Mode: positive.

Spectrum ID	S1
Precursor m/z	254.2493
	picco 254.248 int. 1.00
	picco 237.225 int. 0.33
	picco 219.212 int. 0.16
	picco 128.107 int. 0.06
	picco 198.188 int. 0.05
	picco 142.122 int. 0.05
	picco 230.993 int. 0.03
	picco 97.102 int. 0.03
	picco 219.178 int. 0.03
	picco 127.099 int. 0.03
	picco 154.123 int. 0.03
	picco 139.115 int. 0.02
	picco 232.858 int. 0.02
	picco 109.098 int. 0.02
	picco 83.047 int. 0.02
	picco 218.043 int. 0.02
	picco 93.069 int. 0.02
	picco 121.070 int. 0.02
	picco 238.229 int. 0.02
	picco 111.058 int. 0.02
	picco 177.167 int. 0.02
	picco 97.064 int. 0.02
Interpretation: Best ion formula, uncertain: C16H32NO+. It comes off at 5.2 min.

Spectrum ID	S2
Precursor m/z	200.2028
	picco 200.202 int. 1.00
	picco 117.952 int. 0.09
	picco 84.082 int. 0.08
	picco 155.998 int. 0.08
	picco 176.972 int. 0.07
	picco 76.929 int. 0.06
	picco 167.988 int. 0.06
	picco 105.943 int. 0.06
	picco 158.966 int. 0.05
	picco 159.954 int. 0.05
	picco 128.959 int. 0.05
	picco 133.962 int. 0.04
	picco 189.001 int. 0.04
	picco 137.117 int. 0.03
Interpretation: Best ion formula, uncertain: C12H26NO+. A better scan would help confirm this. It comes off at 5.2 min.

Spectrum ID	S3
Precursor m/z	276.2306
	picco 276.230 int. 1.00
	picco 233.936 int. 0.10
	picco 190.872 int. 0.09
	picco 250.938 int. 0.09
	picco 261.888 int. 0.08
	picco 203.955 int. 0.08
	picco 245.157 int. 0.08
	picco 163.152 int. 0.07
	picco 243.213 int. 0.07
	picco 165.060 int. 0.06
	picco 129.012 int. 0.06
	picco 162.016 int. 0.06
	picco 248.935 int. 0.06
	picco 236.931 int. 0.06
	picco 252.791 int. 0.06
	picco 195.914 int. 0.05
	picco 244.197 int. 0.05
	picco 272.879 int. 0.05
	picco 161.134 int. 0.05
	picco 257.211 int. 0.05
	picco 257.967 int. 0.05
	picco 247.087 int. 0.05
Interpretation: Composition C16H31NNaO+; not identified further. Another ion of the same compound would help confirm this. It comes off at 5.2 min.

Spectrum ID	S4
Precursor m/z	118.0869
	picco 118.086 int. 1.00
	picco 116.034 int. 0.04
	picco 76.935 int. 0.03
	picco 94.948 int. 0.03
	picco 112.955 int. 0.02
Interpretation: Best ion formula, uncertain: C5H12NO2+. A better scan would help confirm this. It comes off at 5.2 min.

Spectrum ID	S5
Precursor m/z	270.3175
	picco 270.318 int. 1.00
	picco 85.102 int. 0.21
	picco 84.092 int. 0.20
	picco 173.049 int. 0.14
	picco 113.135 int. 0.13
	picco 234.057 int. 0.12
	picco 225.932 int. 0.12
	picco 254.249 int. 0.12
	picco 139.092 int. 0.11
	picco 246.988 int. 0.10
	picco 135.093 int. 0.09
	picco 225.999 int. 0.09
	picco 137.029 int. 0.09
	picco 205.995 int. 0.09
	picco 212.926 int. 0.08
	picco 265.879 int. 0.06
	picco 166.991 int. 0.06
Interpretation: Best ion formula, uncertain: C18H40N+. A better scan would help confirm this. It comes off at 5.2 min.

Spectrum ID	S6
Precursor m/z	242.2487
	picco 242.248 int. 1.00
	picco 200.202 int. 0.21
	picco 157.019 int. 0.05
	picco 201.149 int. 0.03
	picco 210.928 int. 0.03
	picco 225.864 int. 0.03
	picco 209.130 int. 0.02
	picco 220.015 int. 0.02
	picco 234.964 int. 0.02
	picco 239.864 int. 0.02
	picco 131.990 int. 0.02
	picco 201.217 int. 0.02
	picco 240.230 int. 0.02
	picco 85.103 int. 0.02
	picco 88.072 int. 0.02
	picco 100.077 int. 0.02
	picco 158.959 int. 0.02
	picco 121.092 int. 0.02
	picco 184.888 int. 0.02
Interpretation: Best ion formula, uncertain: C15H32NO+. It comes off at 5.3 min.

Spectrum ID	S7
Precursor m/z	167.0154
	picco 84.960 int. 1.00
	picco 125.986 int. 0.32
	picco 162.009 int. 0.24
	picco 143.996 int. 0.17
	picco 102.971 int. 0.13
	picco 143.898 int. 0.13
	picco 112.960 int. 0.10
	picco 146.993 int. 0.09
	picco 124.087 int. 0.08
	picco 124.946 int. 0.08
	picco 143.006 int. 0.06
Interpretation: Likely manganese adduct ion: MnC6H10NO+. It comes off at 5.3 min.

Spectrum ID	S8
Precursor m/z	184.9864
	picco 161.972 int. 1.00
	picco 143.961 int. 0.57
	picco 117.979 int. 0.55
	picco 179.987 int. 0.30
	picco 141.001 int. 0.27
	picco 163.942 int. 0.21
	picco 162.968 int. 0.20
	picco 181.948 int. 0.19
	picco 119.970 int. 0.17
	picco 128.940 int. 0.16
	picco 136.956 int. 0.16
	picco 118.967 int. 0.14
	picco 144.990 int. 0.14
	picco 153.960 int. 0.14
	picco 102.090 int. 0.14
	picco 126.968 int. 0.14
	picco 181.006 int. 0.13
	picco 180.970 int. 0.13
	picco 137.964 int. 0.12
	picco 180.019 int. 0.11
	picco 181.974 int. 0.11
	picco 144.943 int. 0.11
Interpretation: Reads as inorganic or metal-containing ion. A better scan would help confirm this. It comes off at 5.5 min.

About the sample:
Organism or sample type: Mus musculus
Acquired on: maXis
This injection: material: serum; treatment: saline, Streptococcus
Study: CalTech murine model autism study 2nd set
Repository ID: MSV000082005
